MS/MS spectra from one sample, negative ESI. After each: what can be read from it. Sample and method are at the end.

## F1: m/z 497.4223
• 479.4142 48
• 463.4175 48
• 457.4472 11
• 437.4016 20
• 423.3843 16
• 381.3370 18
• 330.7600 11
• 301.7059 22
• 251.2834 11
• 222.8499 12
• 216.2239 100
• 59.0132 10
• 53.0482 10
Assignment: Tentative composition C30H57O5-. Much of the strong signal is not assigned to this ion. Retention time: 5.9 min.

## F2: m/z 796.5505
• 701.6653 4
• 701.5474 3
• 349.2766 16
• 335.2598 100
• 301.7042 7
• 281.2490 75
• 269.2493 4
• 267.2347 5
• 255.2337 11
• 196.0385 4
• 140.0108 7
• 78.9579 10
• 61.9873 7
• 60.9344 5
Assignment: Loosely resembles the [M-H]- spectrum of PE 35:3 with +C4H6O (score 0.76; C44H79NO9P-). Retention time: 10.6 min.

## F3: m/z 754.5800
• 464.3206 3
• 407.1234 5
• 381.1049 4
• 335.2965 32 [C22H39O2-]
• 309.2803 28 [C20H37O2-]
• 307.2649 32 [C20H35O2-]
• 281.2491 44 [C18H33O2-]
• 255.2314 12
• 218.2451 3
• 160.8416 100
• 140.0110 4
• 125.8730 4
• 78.9581 9
• 60.9438 4
Assignment: Tentative composition C41H79F3NO7-. Another ion of the same compound would help confirm this. Confidence 0.55. Retention time: 12.0 min.

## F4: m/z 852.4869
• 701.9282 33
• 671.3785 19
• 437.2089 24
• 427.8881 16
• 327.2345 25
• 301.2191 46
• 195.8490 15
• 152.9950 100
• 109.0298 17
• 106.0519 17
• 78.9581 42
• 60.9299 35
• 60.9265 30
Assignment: By mass alone: 109.0298 C6H5O2-, 106.0519 C3H8NO3-. The spectrum may be mixed. Retention time: 7.9 min.

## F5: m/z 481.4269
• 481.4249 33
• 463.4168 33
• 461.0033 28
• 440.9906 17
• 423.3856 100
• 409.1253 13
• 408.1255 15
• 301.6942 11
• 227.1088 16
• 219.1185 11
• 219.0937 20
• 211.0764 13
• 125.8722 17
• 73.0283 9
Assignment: Tentative composition C30H57O4-. Retention time: 5.5 min.

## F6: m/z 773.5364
• 773.5349 5 [precursor]
• 702.1870 4
• 702.0555 3
• 330.2516 7
• 329.2489 5
• 328.2390 4
• 327.2346 4
• 281.2491 100 [C18H33O2-]
• 189.0885 2
• 171.0051 2
• 152.9949 10
• 78.9581 14
• 60.9370 5
Assignment: Ion C42H78O10P-, likely [M-H]- of C42H79O10P; structure open. Class: Glycerophospholipids. This scan alone may not settle the call. Confidence 0.86. Retention time: 10.2 min.

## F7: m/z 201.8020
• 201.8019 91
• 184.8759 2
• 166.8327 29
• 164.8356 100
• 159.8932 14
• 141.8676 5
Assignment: Reads as inorganic or metal-containing ion. Confidence 0.80. Retention time: 6.8 min.

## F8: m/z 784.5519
• 724.5280 15
• 702.1368 7
• 464.3157 8 [C23H47NO6P-]
• 442.2744 5 [C23H41NO5P-]
• 303.2345 22 [C20H31O2-]
• 277.2506 7
• 277.2180 100 [C18H29O2-]
• 275.2008 29
• 253.9105 5
• 194.8584 5
• 78.9583 13
• 60.9368 6
• 60.9337 8
• 59.0132 5 [C2H3O2-]
Assignment: Probably PC O-34:4, C42H78NO7P, as [M+HCOO]-. Confidence 0.71. Retention time: 9.5 min.

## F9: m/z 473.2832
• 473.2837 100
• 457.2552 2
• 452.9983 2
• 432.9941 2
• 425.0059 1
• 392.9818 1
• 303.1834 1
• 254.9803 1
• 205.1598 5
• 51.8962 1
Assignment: Tentative composition C28H42O4P-. Retention time: 8.1 min.

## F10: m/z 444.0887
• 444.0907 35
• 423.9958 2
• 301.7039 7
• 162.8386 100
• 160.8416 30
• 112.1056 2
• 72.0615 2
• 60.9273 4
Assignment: Reads as inorganic or metal-containing ion. Confidence 0.65. Retention time: 6.4 min.

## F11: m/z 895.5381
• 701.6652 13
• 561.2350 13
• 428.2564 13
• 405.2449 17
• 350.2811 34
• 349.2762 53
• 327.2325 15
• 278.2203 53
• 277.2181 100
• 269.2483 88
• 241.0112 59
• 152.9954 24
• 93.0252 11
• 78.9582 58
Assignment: Composition C48H80O13P-; not identified further. This scan alone may not settle the call. The spectrum may be mixed. Retention time: 9.4 min.

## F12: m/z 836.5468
• 701.7175 3
• 437.2670 6
• 419.2571 21
• 398.0883 3
• 371.0700 3
• 329.2511 10 [C22H33O2-]
• 284.2696 6
• 283.2647 100 [C18H35O2-]
• 152.9954 47
• 96.9688 4
• 78.9581 28
• 61.9874 9
• 60.9397 6
Assignment: Tentative composition C46H79NO10P-. Class: Glycerophospholipids. Another ion of the same compound would help confirm this. Confidence 0.83. Retention time: 11.1 min.

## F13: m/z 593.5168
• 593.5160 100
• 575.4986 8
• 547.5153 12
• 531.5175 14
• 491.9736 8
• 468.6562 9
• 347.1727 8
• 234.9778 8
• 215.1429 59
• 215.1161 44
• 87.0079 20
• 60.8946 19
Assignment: Tentative composition C37H69O5-. This scan alone may not settle the call. Retention time: 7.8 min.

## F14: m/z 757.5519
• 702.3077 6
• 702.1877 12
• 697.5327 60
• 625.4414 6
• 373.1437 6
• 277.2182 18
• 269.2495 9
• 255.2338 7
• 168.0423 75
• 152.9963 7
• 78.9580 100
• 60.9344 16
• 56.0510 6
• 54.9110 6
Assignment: Neutral losses: C2H4O2 to 697.5327. By mass alone: 168.0423 C6H6N3O3-, 56.0510 C3H6N-. Retention time: 9.3 min.

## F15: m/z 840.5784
• 701.9641 7
• 613.2234 5
• 482.6725 5
• 471.5727 5
• 460.9252 6
• 303.2333 100 [C20H31O2-]
• 269.2494 72 [C17H33O2-]
• 259.2444 7 [C19H31-]
• 168.0425 9
• 152.9948 7
• 105.1025 5
• 78.9580 10
• 60.9392 11
• 59.0130 5
Assignment: Composition C46H83NO10P-; not identified further. Class: Glycerophospholipids. This scan alone may not settle the call. Confidence 0.97. Retention time: 10.3 min.

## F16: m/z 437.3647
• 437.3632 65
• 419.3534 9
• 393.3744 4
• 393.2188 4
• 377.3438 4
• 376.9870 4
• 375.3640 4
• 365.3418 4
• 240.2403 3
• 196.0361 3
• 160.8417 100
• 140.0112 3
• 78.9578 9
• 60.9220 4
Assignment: Tentative composition C27H49O4-. This scan alone may not settle the call. Much of the strong signal is not assigned to this ion. The spectrum may be mixed. Retention time: 4.2 min.

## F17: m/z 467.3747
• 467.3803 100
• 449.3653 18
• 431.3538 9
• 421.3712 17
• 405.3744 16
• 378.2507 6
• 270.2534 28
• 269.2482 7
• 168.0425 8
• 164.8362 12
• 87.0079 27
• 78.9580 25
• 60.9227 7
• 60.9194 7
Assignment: Neutral losses: H2O to 449.3653, CH2O2 to 421.3712. By mass alone: 168.0425 C6H6N3O3-. Retention time: 3.9 min.

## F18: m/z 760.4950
• 540.5333 2
• 505.2528 3
• 502.2921 4
• 277.2179 99 [C18H29O2-]
• 275.2024 100 [C18H27O2-]
• 270.9567 3
• 231.2117 9
• 224.0698 8 [C7H15NO5P-]
• 215.8610 19
• 215.8347 10
• 168.0419 13
• 78.9580 11
• 61.9874 5
• 59.0126 5
Assignment: Tentative composition C43H71NO8P-. Another ion of the same compound would help confirm this. Confidence 0.63. Retention time: 7.5 min.

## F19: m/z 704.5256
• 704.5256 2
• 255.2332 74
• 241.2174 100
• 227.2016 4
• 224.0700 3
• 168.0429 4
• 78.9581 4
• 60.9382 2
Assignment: Composition C38H75NO8P-; not identified further. Retention time: 10.3 min.

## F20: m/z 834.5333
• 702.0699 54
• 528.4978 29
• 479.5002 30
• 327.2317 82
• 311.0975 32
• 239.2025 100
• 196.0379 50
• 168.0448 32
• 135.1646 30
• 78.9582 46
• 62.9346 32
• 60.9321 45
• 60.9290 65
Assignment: Tentative composition C46H77NO10P-. This scan alone may not settle the call. Retention time: 8.3 min.

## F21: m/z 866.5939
• 794.6302 12
• 710.1627 14
• 710.0404 25
• 662.4046 12 [C33H61NO10P-]
• 656.6926 12
• 373.0114 13
• 329.2506 90 [C22H33O2-]
• 285.2589 19
• 269.2493 100 [C17H33O2-]
• 168.0433 12 [C4H11NO4P-]
• 126.8376 13
• 60.9474 21
• 60.9442 25
Assignment: Tentative composition C48H85NO10P-. Retention time: 10.6 min.

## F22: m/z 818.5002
• 548.4639 15
• 524.6831 14
• 485.7502 13
• 301.1021 16 [C17H18O3P-]
• 290.9488 16
• 275.2025 100 [C18H27O2-]
• 60.9247 22
• 60.9214 29
Assignment: Tentative composition C45H73NO10P-. Another ion of the same compound would help confirm this. Confidence 0.50. Retention time: 6.7 min.

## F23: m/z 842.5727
• 701.9996 8
• 329.2483 11
• 327.2335 42 [C22H31O2-]
• 307.2650 100 [C20H35O2-]
• 305.2498 14 [C20H33O2-]
• 283.2436 20 [C21H31-]
• 266.8311 5
• 255.2357 7
• 224.0699 10 [C7H15NO5P-]
• 168.0430 14 [C4H11NO4P-]
• 78.9580 22
• 60.9371 9
• 60.9342 5
• 59.0130 7
Assignment: Tentative composition C49H81NO8P-. Another ion of the same compound would help confirm this. Confidence 0.89. Retention time: 9.7 min.

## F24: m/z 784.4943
• 701.6996 8
• 474.2643 5 [C23H41NO7P-]
• 327.2338 49 [C22H31O2-]
• 301.7061 8
• 283.2435 32 [C21H31-]
• 277.2178 100 [C18H29O2-]
• 250.1607 4 [C18H20N-]
• 229.1943 9
• 205.2292 5
• 196.0374 10
• 140.0107 18
• 78.9578 17
• 60.9291 9
• 59.0128 9
Assignment: Ion C45H71NO8P-, likely [M-H]- of C45H72NO8P; structure open. This scan alone may not settle the call. Confidence 0.93. Retention time: 8.4 min.

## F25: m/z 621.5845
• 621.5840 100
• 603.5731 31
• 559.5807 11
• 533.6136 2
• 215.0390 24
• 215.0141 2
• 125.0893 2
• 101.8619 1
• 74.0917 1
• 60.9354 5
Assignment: Tentative composition C40H77O4-. Retention time: 10.5 min.

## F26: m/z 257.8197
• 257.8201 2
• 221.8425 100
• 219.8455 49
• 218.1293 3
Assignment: Reads as inorganic or metal-containing ion. Confidence 0.80. Retention time: 4.3 min.

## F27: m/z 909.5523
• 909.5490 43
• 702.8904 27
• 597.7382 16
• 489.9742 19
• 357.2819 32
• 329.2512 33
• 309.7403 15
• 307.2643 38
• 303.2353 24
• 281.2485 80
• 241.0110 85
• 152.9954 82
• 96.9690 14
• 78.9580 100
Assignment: Composition C49H82O13P-; not identified further. This scan alone may not settle the call. Retention time: 9.3 min.

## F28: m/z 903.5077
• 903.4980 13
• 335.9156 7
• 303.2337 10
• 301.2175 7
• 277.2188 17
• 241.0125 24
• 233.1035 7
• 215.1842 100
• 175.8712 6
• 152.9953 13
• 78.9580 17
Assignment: Composition C49H76O13P-; not identified further. This scan alone may not settle the call. Much of the strong signal is not assigned to this ion. Retention time: 7.4 min.

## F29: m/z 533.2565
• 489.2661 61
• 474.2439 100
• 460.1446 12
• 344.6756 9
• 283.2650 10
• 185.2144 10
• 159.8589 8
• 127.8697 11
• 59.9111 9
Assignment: Candidate ion formulas, none certain: C32H37O7- (score 0.17, explains 53%). Retention time: 4.7 min.

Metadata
Organism: Danio rerio
Instrument: Thermo Q Exactive HF-X Orbitrap
Study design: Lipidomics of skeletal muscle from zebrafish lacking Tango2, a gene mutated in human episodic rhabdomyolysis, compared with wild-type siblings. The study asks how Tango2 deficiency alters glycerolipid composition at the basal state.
This injection: genotype: wild type; method: reversed phase C18, positive/negative switching, lipidomics; time: 4 weeks; material: muscle; chromatography: Reversed phase; ACQUITY UPLC BEH C18 (100 x 2.1mm,1.7um)
Project: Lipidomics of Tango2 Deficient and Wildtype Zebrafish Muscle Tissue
